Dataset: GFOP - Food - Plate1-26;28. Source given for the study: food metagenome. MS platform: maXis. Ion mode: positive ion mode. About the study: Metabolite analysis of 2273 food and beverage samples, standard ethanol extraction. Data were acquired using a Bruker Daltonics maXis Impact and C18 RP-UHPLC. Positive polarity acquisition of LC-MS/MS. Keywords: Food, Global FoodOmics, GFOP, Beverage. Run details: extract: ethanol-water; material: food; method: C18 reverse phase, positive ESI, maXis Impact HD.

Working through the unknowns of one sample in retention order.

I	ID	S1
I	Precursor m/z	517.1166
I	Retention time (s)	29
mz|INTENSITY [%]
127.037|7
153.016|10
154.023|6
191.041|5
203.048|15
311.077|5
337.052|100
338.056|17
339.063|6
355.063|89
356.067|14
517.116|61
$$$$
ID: Likely formula C19H26O15 ([M+Na]+, ion C19H26NaO15+). Confidence 0.77.
Candidates for C19H26O15 [M+Na]+, with the chance of each: 2-O-Galloylsucrose, O=C(OC1C(OC2(CO)OC(CO)C(O)C2O)OC(CO)C(O)C1O)c1cc(O)c(O)c(O)c1 0.14 | 1a(2)-O-Galloylsucrose, O=C(OCC1(OC2OC(CO)C(O)C(O)C2O)OC(CO)C(O)C1O)c1cc(O)c(O)c(O)c1 0.11 | 6a(2)-O-Galloylsucrose, O=C(OCC1OC(CO)(OC2OC(CO)C(O)C(O)C2O)C(O)C1O)c1cc(O)c(O)c(O)c1 0.05 | O=C(OC1C(CO)OC(CO)(OC2OC(CO)C(O)C(O)C2O)C1O)c1cc(O)c(O)c(O)c1 0.05 | none of these 0.65
Peaks: 311.077 C14H15O8+ | 337.052 C13H14NaO9+ | 517.116 C19H26NaO15+ (precursor)

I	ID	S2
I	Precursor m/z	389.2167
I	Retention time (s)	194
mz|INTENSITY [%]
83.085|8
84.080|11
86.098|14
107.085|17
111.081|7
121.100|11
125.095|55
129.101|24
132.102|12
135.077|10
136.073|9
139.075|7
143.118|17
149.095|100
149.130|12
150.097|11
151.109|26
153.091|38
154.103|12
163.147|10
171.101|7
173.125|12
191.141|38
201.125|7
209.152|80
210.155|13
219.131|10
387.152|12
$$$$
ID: Mass differences fit C6H12O6 to 209.152. Low-mass fragments fit 84.080 C5H10N+, 83.085 C6H11+.

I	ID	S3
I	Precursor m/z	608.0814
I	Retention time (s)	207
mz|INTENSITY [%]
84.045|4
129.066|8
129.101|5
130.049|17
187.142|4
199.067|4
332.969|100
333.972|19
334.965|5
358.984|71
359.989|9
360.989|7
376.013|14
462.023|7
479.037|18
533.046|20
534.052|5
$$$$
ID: Mass differences fit C2H5NO2 to 533.046, C5H7NO3 to 479.037.

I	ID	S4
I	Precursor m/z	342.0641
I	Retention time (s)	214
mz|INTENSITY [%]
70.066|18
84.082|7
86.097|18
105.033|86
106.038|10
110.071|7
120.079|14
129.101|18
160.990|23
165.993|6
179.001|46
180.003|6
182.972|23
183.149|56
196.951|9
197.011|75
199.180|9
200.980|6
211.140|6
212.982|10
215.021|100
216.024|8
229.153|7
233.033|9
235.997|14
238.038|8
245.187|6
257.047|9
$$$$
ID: Low-mass fragments fit 86.097 C5H12N+, 84.082 C5H10N+, 70.066 C4H8N+.

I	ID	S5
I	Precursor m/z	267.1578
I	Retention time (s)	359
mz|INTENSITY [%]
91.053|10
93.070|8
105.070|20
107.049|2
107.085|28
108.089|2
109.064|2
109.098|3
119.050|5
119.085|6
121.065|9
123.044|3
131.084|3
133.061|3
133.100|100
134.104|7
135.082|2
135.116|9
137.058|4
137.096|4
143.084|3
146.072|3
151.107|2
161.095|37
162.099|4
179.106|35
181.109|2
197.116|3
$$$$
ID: Best ion formula, uncertain: C15H23O4+. Confidence 0.80.
Peaks: 91.053 C7H7+ | 93.070 C7H9+ | 105.070 C8H9+ | 107.085 C8H11+ | 119.085 C9H11+ | 121.065 C8H9O+ | 133.100 C10H13+ | 135.116 C10H15+ | 137.096 C9H13O+ | 161.095 C11H13O+ | 179.106 C11H15O2+ (C4H8O2 lost)

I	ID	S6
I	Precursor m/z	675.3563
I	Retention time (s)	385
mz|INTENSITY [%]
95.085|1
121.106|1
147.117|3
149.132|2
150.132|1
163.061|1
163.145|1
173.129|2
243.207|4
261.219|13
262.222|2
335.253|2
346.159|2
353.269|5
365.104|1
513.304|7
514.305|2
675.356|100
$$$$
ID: Mass differences fit C6H10O5 to 513.304. Low-mass fragments fit 95.085 C7H11+.

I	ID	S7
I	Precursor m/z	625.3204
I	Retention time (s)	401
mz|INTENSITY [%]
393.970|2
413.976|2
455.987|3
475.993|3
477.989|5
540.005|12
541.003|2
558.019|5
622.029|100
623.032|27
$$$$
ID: Best ion formula, uncertain: C36H46N2NaO6+. Another ion of the same compound would help confirm this. Some main peaks are unassigned, so the spectrum may be mixed.

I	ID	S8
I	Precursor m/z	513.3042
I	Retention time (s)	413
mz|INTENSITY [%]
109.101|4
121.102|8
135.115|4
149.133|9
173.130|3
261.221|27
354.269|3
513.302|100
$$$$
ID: Low-mass fragments fit 149.133 C11H17+, 121.102 C9H13+.

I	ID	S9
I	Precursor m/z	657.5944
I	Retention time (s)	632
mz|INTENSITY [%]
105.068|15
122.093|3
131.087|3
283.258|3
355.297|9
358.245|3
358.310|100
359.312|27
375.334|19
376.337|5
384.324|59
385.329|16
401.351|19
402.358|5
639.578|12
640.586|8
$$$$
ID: Best ion formula, uncertain: C42H77N2O3+. Confidence 0.61.
Peaks: 105.068 C8H9+ | 355.297 C25H39O+ | 358.310 C24H40NO+ | 375.334 C24H43N2O+ | 384.324 C26H42NO+ | 401.351 C26H45N2O+ | 639.578 C42H75N2O2+ (H2O lost)

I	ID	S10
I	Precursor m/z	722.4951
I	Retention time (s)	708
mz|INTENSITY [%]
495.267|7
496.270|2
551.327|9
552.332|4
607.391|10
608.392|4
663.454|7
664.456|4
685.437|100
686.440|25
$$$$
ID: Candidate ion formulas, none certain: C37H73NO10P+ 0.10.
